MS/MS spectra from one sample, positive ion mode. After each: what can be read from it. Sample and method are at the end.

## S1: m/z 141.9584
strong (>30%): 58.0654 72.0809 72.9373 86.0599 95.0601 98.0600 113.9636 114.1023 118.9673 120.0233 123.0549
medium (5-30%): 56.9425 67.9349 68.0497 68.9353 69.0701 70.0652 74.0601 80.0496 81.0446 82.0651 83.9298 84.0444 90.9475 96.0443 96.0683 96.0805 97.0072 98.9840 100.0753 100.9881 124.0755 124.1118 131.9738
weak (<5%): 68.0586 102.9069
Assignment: Probably not a sample metabolite as such: iron adduct ion, FeC3H4NO2+. This scan alone may not settle the call. RT = 25 s

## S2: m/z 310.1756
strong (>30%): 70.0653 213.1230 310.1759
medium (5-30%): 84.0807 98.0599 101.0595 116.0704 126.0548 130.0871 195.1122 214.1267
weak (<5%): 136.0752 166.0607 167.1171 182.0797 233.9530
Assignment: [M+H]+ of C15H23N3O4; probably Pro-Pro-Pro, O=C(O)C1CCCN1C(=O)C1CCCN1C(=O)C1CCCN1 or a near isomer. Class: Polypeptides. RT = 25 s.
Ranked candidates for C15H23N3O4 [M+H]+: 0.78 Pro-Pro-Pro, O=C(O)C1CCCN1C(=O)C1CCCN1C(=O)C1CCCN1 | 0.22 not listed
Fragment ions: 70.0653 C4H8N+ | 84.0807 C5H10N+ | 98.0599 C5H8NO+ | 101.0595 C5H9O2+ | 116.0704 C5H10NO2+ | 126.0548 C6H8NO2+ | 136.0752 C8H10NO+ | 167.1171 C9H15N2O+ | 195.1122 C10H15N2O2+ | 213.1230 C10H17N2O3+ (loss of C5H7NO) | 310.1759 precursor

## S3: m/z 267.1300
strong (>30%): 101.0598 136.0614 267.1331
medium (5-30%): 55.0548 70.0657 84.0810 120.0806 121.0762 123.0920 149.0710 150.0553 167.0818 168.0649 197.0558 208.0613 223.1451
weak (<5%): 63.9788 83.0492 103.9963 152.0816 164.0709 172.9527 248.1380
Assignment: By mass alone: 136.0614 C5H6N5+, 123.0920 C7H11N2+, 101.0598 C5H9O2+, 84.0810 C5H10N+, 83.0492 C5H7O+. Possible markers: 136.0614 (protonated adenine), 84.0810 (lysine or pipecolate immonium). RT = 26 s

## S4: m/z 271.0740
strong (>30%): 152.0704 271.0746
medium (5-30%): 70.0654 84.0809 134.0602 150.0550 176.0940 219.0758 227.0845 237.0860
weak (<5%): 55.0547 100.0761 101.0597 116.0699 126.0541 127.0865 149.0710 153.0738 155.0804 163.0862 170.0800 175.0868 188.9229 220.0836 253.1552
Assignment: Ion formula probably C11H15N2O4S+. RT = 27 s.
Ranked candidates for C11H14N2O4S [M+H]+: 0.33 Cc1ncc(CO)c(C2NC(C(=O)O)CS2)c1O | 0.67 not listed
Fragment ions: 70.0654 C4H8N+ | 84.0809 C5H10N+ | 134.0602 C8H8NO+ | 150.0550 C8H8NO2+ | 152.0704 C8H10NO2+ | 176.0940 C10H12N2O+• | 219.0758 C11H11N2O3+ (loss of H4OS) | 227.0845 C10H15N2O2S+ (loss of CO2) | 237.0860 C11H13N2O4+ (loss of H2S) | 271.0746 precursor

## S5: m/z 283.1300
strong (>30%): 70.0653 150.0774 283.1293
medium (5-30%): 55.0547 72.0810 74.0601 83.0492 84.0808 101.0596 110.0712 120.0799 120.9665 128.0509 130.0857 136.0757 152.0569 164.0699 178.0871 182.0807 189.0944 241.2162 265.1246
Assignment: By mass alone: 150.0774 C6H8N5+, 136.0757 C8H10NO+, 130.0857 C6H12NO2+, 110.0712 C5H8N3+, 101.0596 C5H9O2+, 84.0808 C5H10N+, 83.0492 C5H7O+, 74.0601 C3H8NO+, 72.0810 C4H10N+, 70.0653 C4H8N+, 55.0547 C4H7+. Possible markers: 136.0757 (tyrosine immonium), 110.0712 (histidine immonium), 84.0808 (lysine or pipecolate immonium). RT = 27 s

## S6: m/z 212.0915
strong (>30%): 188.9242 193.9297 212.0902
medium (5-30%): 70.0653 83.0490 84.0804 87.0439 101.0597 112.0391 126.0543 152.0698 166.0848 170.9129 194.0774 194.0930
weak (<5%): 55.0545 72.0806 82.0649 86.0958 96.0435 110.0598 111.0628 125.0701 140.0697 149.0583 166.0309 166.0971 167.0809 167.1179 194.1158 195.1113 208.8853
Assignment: C10H14NO4+; most likely C10H13NO4 as [M+H]+. No structure assigned. RT = 27 s.
Fragment ions: 55.0545 C4H7+ | 70.0653 C4H8N+ | 72.0806 C4H10N+ | 82.0649 C5H8N+ | 83.0490 C5H7O+ | 84.0804 C5H10N+ | 87.0439 C4H7O2+ | 96.0435 C5H6NO+ | 101.0597 C5H9O2+ | 110.0598 C6H8NO+ | 112.0391 C5H6NO2+ | 126.0543 C6H8NO2+ (loss of C4H6O2) | 140.0697 C7H10NO2+ (loss of C3H4O2) | 152.0698 C8H10NO2+ (loss of C2H4O2) | 212.0902 precursor

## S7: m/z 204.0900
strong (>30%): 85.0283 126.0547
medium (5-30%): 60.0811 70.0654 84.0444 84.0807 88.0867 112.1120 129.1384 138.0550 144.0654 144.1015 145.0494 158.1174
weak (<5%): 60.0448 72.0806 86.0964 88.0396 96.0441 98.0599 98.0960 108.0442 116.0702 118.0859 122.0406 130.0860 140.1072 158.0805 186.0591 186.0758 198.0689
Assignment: By mass alone: 138.0550 C7H8NO2+, 112.1120 C7H14N+, 88.0867 C3H10N3+, 84.0807 C5H10N+, 84.0444 C4H6NO+, 70.0654 C4H8N+, 60.0811 C3H10N+. Possible markers: 84.0807 (lysine or pipecolate immonium), 84.0444 (glutamate or glutamine fragment). RT = 27 s

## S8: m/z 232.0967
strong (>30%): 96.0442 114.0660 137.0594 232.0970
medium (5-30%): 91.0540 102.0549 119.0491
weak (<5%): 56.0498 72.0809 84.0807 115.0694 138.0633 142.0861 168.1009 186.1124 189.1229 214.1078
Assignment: Ion formula probably C13H14NO3+. RT = 29 s.
Ranked candidates for C13H14NO3 [M]+: 0.18 Oc1ccc[n+](CCc2ccc(O)c(O)c2)c1 (in silico) | 0.82 not listed
Fragment ions: 84.0807 C5H10N+ | 91.0540 C7H7+ | 96.0442 C5H6NO+ | 102.0549 C4H8NO2+ | 119.0491 C8H7O+ | 137.0594 C8H9O2+ (loss of C5H5NO) | 232.0970 precursor

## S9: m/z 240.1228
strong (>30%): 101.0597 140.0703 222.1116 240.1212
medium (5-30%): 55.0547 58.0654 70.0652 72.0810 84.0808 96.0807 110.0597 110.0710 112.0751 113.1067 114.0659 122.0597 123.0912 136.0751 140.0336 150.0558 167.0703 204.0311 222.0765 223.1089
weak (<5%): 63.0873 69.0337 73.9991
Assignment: The ion is C12H18NO4+. This scan alone may not settle the call. RT = 29 s.
Fragment ions: 55.0547 C4H7+ | 58.0654 C3H8N+ | 69.0337 C4H5O+ | 70.0652 C4H8N+ | 72.0810 C4H10N+ | 84.0808 C5H10N+ | 96.0807 C6H10N+ | 101.0597 C5H9O2+ | 110.0597 C6H8NO+ | 112.0751 C6H10NO+ | 122.0597 C7H8NO+ | 136.0751 C8H10NO+ | 140.0336 C6H6NO3+ | 140.0703 C7H10NO2+ | 167.0703 C9H11O3+ (loss of C3H7NO) | 222.1116 C12H16NO3+ (loss of H2O) | 240.1212 precursor

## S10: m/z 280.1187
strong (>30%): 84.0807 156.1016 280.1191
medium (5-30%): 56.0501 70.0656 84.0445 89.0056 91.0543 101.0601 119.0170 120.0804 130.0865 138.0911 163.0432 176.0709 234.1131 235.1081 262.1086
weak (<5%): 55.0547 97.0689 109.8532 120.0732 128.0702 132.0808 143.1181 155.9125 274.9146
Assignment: Ion formula probably C14H18NO5+. This scan alone may not settle the call. RT = 29 s.
Fragment ions: 55.0547 C4H7+ | 56.0501 C3H6N+ | 70.0656 C4H8N+ | 84.0445 C4H6NO+ | 84.0807 C5H10N+ | 91.0543 C7H7+ | 101.0601 C5H9O2+ | 120.0804 C8H10N+ | 128.0702 C6H10NO2+ | 130.0865 C6H12NO2+ | 132.0808 C9H10N+ | 138.0911 C8H12NO+ | 156.1016 C8H14NO2+ | 176.0709 C10H10NO2+ | 280.1191 precursor

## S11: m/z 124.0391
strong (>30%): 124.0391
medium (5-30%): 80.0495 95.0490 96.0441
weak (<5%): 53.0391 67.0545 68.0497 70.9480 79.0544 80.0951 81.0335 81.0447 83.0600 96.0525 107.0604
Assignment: The ion is C6H6NO2+. Class: Pyridines and derivatives. RT = 30 s.
Fragment ions: 53.0391 C4H5+ (loss of C2HNO2) | 68.0497 C4H6N+ (loss of C2O2) | 80.0495 C5H6N+ (loss of CO2) | 81.0335 C5H5O+ (loss of HNCO) | 96.0441 C5H6NO+ (loss of CO) | 124.0391 precursor

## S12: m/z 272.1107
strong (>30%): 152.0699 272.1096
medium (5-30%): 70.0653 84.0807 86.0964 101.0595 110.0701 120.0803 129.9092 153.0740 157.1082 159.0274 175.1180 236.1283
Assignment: By mass alone: 157.1082 C6H13N4O+, 120.0803 C8H10N+, 101.0595 C5H9O2+, 86.0964 C5H12N+, 84.0807 C5H10N+, 70.0653 C4H8N+. Possible markers: 86.0964 (leucine or isoleucine immonium), 84.0807 (lysine or pipecolate immonium), 70.0653 (proline immonium). RT = 30 s

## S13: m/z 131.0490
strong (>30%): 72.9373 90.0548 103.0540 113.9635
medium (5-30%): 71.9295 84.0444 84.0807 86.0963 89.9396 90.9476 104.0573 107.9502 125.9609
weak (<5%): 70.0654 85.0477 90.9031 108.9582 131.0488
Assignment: Losses from the precursor: CO to 103.0540. By mass alone: 103.0540 C8H7+, 84.0807 C5H10N+. RT = 31 s

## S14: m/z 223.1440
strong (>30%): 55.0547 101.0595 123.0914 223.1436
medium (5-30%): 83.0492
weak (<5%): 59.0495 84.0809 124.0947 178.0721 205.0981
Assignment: Ion formula probably C12H19N2O2+. RT = 31 s.
Fragment ions: 55.0547 C4H7+ | 83.0492 C5H7O+ | 101.0595 C5H9O2+ | 123.0914 C7H11N2+ | 223.1436 precursor

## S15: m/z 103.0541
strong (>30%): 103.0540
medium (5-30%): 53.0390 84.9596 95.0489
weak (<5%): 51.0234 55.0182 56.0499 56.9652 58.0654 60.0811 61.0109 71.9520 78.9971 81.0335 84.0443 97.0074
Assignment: The ion is C8H7+. This scan alone may not settle the call. RT = 32 s

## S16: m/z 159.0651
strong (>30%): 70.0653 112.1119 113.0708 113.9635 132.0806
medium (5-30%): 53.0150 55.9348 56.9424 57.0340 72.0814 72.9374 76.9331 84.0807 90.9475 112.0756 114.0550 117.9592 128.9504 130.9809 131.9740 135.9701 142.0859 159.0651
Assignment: By mass alone: 114.0550 C5H8NO2+, 113.0708 C5H9N2O+. RT = 32 s

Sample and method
Source: Rattus
MS platform: Q Exactive
Preparation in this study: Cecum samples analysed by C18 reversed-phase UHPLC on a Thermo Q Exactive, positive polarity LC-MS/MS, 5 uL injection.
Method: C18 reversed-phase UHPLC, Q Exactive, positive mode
Material: cecum
Data set: SEED - Rat Cecum
Keywords: SEED, CMI, rat, cecum
